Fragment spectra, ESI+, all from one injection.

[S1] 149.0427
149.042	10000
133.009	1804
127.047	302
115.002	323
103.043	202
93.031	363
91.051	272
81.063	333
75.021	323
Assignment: The ion is C4H6N4NaO+. This scan alone may not settle the call. RT 2.4 min.

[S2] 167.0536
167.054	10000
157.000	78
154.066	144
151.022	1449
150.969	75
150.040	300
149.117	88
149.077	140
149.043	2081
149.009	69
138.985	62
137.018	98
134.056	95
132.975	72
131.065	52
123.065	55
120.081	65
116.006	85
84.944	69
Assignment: Ion formula probably C5H11O6+. This scan alone may not settle the call. RT 2.4 min.
Annotated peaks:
167.054 = C5H11O6+ (precursor)
151.022 = C4H7O6+ loss of CH4
149.043 = C5H9O5+ loss of H2O

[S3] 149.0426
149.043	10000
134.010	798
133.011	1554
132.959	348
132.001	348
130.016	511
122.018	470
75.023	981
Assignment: Ion formula probably C4H6N4NaO+. This scan alone may not settle the call. RT 2.4 min.

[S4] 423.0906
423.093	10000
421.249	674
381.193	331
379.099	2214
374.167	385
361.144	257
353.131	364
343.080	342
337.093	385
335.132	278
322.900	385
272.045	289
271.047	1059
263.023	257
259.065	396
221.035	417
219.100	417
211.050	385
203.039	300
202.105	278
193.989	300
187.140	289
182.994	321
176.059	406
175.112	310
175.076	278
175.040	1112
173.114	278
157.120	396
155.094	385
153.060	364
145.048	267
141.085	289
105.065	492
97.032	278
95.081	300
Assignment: Ion formula probably C17H20NaO11+. This scan alone may not settle the call. RT 2.4 min.

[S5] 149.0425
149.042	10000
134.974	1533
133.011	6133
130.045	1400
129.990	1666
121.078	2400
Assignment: Ion formula probably C4H6N4NaO+. This scan alone may not settle the call. RT 2.4 min.

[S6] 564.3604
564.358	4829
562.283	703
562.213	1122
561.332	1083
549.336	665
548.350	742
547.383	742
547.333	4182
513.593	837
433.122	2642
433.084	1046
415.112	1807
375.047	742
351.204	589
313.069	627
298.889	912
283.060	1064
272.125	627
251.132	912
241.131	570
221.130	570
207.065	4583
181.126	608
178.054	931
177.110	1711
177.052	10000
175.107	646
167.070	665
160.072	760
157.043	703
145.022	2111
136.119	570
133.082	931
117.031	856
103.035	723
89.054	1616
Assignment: Ion formula probably C24H54NO13+. This scan alone may not settle the call. RT 2.4 min.

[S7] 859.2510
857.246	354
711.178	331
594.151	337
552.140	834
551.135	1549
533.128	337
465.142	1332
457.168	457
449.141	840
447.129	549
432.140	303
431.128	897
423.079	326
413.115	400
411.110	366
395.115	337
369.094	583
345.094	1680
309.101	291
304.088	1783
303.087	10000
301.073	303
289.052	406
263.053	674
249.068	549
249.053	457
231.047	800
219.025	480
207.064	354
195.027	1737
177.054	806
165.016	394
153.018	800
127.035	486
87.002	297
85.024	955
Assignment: Likely formula C37H46O23 ([M+H]+, ion C37H47O23+). Class: Flavonoids. RT 2.4 min.
Annotated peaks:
551.135 = C25H27O14+
457.168 = C21H29O11+
449.141 = C22H25O10+
369.094 = C20H17O7+
345.094 = C18H17O7+
303.087 = C16H15O6+
289.052 = C11H13O9+
263.053 = C13H11O6+
249.053 = C16H9O3+
195.027 = C9H7O5+
177.054 = C10H9O3+
153.018 = C7H5O4+

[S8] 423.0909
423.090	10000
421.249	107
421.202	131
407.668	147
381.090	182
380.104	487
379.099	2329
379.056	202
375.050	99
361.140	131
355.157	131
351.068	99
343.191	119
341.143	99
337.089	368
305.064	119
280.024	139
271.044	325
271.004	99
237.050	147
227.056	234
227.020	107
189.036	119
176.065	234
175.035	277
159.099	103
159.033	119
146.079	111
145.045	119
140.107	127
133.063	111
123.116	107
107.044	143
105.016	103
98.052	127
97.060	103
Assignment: Ion formula probably C17H20NaO11+. This scan alone may not settle the call. RT 2.5 min.
Annotated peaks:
423.090 = C17H20NaO11+ (precursor)
379.099 = C16H20NaO9+ loss of CO2
271.004 = C8H8NaO9+
237.050 = C13H10NaO3+
227.056 = C10H11O6+
227.020 = C9H7O7+
189.036 = C5H10NaO6+
175.035 = C8H8NaO3+
123.116 = C9H15+

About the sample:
Species: Citrus sinensis
Instrument: maXis 4G
Run details: material: leaf; extract: ethanol (100%)
Dataset: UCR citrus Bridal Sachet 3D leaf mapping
Tags: citrus, orange, HLB, greening, leaf
